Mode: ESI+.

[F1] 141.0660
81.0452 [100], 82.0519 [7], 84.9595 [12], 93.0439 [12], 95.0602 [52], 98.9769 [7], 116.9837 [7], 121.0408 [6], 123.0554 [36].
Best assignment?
Tentatively imidazole propionate, O=C(O)CCc1c[nH]cn1 (C6H8N2O2, [M+H]+). Confidence 0.69. Retention 0.4 min.
Candidates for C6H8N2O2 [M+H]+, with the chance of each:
imidazole propionate, O=C(O)CCc1c[nH]cn1 0.69
not listed 0.31
Peak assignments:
123.0554 = C6H7N2O+ (loss of H2O)
95.0602 = C5H7N2+ (loss of CH2O2)
93.0439 = C5H5N2+ (loss of CH4O2)
81.0452 = C4H5N2+ (loss of C2H4O2)

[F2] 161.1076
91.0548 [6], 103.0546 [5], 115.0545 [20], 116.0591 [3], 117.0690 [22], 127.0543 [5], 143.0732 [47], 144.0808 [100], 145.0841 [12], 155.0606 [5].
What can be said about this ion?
[M+H]+ of C10H12N2, probably Tryptamine, NCCc1c[nH]c2ccccc12. Confidence 0.83. Retention 3.0 min.
Candidates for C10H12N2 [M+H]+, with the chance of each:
Tryptamine, NCCc1c[nH]c2ccccc12 0.83
not listed 0.17
Peak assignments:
144.0808 = C10H10N+ (loss of NH3)
143.0732 = C10H9N+•
115.0545 = C9H7+ (loss of CH6N2)
103.0546 = C8H7+ (loss of C2H6N2)
91.0548 = C7H7+ (loss of C3H6N2)

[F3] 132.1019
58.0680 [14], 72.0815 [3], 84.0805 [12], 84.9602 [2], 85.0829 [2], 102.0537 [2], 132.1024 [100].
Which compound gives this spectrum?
C6H14NO2+; most likely C6H13NO2 as [M+H]+. No structure assigned. Retention 0.3 min.

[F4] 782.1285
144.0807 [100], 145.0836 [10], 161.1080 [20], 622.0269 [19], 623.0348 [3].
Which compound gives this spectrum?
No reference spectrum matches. No confident formula. By mass alone: 161.1080 C10H13N2+, 144.0807 C10H10N+. Retention 3.0 min.

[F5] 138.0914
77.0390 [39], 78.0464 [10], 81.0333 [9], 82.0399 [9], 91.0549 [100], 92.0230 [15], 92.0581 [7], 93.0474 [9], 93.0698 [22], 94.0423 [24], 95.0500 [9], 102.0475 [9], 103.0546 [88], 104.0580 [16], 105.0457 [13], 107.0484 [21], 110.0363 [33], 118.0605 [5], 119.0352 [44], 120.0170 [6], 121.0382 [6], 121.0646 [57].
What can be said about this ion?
Ion formula C8H12NO+; adduct and structure open. This scan alone may not settle the call. Confidence 0.98. Retention 0.5 min.
Peak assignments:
121.0646 = C8H9O+ (loss of NH3)
107.0484 = C7H7O+ (loss of CH5N)
103.0546 = C8H7+ (loss of H2O + NH3)
95.0500 = C6H7O+ (loss of C2H5N)
94.0423 = C6H6O+•
93.0698 = C7H9+ (loss of CH3NO)
91.0549 = C7H7+ (loss of CH5NO)
81.0333 = C5H5O+ (loss of C3H7N)
77.0390 = C6H5+ (loss of C2H7NO)

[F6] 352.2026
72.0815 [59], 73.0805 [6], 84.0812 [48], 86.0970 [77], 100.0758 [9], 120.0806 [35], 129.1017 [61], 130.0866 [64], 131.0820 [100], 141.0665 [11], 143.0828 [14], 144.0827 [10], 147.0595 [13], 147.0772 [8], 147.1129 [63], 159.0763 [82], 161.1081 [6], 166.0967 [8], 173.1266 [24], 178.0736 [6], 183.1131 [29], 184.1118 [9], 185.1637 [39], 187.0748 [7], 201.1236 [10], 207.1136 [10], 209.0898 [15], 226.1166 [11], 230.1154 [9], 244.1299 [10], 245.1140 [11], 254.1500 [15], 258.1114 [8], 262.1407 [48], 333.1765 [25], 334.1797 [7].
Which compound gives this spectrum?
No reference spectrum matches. No confident formula. By mass alone: 161.1081 C10H13N2+, 159.0763 C6H11N2O3+, 147.1129 C6H15N2O2+, 147.0772 C5H11N2O3+, 141.0665 C6H9N2O2+, 131.0820 C5H11N2O2+, 130.0866 C6H12NO2+, 120.0806 C8H10N+, 100.0758 C5H10NO+, 86.0970 C5H12N+, 84.0812 C5H10N+. Often a marker: 120.0806 (phenylalanine immonium), 86.0970 (leucine or isoleucine immonium), 84.0812 (lysine or pipecolate immonium); isomers are possible. Retention 3.0 min.

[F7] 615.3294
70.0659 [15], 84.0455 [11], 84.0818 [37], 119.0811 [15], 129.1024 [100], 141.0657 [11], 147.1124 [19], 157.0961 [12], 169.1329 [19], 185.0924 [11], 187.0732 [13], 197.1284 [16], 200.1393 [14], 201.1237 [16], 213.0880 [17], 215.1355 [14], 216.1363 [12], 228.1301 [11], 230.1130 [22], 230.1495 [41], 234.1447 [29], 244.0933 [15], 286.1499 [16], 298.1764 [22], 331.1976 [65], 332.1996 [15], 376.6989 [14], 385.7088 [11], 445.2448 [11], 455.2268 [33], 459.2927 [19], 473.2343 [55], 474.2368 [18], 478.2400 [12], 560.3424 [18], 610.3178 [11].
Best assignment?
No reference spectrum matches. No confident formula. By mass alone: 147.1124 C6H15N2O2+, 141.0657 C6H9N2O2+, 129.1024 C6H13N2O+, 119.0811 C4H11N2O2+. Retention 3.1 min.

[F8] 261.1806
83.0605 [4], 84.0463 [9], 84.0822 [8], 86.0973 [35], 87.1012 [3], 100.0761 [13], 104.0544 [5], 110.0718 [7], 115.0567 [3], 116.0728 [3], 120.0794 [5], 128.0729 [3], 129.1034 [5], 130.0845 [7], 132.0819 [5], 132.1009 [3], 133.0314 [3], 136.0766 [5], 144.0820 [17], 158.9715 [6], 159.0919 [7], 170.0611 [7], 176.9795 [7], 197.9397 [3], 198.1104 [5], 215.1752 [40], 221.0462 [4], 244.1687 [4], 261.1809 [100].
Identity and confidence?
Tentative composition C12H25N2O4+. This scan alone may not settle the call. Confidence 0.69. Retention 3.1 min.
Peak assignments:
261.1809 = precursor
215.1752 = C11H23N2O2+ (loss of CH2O2)
159.0919 = C10H11N2+
136.0766 = C8H10NO+
132.0819 = C9H10N+
129.1034 = C6H13N2O+
100.0761 = C5H10NO+
86.0973 = C5H12N+
83.0605 = C4H7N2+

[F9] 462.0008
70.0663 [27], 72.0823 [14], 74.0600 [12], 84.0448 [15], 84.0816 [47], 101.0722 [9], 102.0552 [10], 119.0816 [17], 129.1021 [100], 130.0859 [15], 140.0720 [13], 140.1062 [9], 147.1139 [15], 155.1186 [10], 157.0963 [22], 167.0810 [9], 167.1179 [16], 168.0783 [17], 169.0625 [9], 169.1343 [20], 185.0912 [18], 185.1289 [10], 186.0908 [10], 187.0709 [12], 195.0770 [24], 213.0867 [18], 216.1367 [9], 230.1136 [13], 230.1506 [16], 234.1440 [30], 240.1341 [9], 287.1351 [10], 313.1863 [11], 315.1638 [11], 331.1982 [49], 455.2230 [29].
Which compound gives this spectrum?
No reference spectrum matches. No confident formula. By mass alone: 169.1343 C9H17N2O+, 167.1179 C9H15N2O+, 155.1186 C8H15N2O+, 129.1021 C6H13N2O+, 119.0816 C4H11N2O2+, 102.0552 C4H8NO2+, 84.0448 C4H6NO+, 74.0600 C3H8NO+. Often a marker: 84.0448 (glutamate or glutamine fragment); isomers are possible. Retention 3.1 min.

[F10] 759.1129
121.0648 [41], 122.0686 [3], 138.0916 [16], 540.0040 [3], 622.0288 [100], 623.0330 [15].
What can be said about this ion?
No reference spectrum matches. No confident formula. By mass alone: 138.0916 C8H12NO+, 121.0648 C8H9O+. Retention 0.6 min.

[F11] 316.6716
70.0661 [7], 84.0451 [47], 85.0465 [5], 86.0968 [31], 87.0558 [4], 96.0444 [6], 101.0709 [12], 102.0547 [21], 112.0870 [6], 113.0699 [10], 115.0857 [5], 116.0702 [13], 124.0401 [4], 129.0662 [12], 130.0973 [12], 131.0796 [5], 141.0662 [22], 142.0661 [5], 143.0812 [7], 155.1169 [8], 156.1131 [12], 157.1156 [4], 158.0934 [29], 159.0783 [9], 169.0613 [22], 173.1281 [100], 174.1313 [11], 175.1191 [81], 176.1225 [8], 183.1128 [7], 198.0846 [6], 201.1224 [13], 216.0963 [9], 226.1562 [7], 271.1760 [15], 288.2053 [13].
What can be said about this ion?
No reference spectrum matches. No confident formula. By mass alone: 116.0702 C5H10NO2+, 112.0870 C5H10N3+, 102.0547 C4H8NO2+, 101.0709 C4H9N2O+, 96.0444 C5H6NO+, 86.0968 C5H12N+, 84.0451 C4H6NO+. Often a marker: 86.0968 (leucine or isoleucine immonium), 84.0451 (glutamate or glutamine fragment); isomers are possible. Retention 2.9 min.

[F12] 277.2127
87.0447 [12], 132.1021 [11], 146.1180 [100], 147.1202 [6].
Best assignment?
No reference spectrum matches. Candidate ion formulas, none certain: C13H29N2O4+ (66% of fragment height). If C13H29N2O4+: main product ions: 146.1180 C7H16NO2+, 132.1021 C6H14NO2+, 87.0447 C4H7O2+. Retention 0.3 min.

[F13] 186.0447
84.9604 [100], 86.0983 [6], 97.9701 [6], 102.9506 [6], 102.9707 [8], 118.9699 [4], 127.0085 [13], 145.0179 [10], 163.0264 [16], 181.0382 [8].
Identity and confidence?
Likely calcium adduct ion: CaC6H12NO3+. Confidence 0.84. Retention 2.5 min.

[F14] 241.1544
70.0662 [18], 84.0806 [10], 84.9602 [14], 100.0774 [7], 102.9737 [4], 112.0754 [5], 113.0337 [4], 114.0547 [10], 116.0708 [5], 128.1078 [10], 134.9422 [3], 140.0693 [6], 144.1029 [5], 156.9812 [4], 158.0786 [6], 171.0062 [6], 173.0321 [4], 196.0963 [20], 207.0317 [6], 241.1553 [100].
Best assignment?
Tentative composition C12H21N2O3+. This scan alone may not settle the call. Confidence 0.78. Retention 0.5 min.
Peak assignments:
241.1553 = precursor
196.0963 = C10H14NO3+ (loss of C2H7N)
144.1029 = C7H14NO2+ (loss of C5H7NO)
128.1078 = C7H14NO+
116.0708 = C5H10NO2+
114.0547 = C5H8NO2+
113.0337 = C4H5N2O2+
112.0754 = C6H10NO+
84.0806 = C5H10N+
70.0662 = C4H8N+

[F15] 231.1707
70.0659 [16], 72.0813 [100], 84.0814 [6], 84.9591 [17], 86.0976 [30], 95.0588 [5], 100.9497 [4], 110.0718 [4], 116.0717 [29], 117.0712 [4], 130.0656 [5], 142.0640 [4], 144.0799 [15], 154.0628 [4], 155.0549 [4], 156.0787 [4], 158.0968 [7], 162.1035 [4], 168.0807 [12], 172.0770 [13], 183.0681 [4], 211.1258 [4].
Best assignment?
C11H23N2O3+; most likely C11H22N2O3 as [M+H]+. No structure assigned. This scan alone may not settle the call. Confidence 0.80. Retention 3.1 min.
Peak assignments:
116.0717 = C5H10NO2+
84.0814 = C5H10N+
72.0813 = C4H10N+
70.0659 = C4H8N+

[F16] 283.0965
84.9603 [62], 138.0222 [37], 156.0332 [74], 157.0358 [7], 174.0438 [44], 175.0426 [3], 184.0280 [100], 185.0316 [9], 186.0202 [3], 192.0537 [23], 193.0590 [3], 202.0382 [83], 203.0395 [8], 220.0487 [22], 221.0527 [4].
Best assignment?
Likely calcium adduct ion: CaC11H19N2O4+. Confidence 0.78. Retention 1.3 min.

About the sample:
Species: Acinonyx jubatus
Instrument: maXis
Study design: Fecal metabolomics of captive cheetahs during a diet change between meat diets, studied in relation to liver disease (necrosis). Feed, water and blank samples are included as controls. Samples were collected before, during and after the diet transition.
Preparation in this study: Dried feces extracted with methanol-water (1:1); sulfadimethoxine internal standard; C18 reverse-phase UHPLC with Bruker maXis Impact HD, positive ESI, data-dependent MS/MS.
Run details: material: feces; method: C18 positive ESI maXis; treatment: diet change to new meat diet; time: Pre-transition; health: healthy
Data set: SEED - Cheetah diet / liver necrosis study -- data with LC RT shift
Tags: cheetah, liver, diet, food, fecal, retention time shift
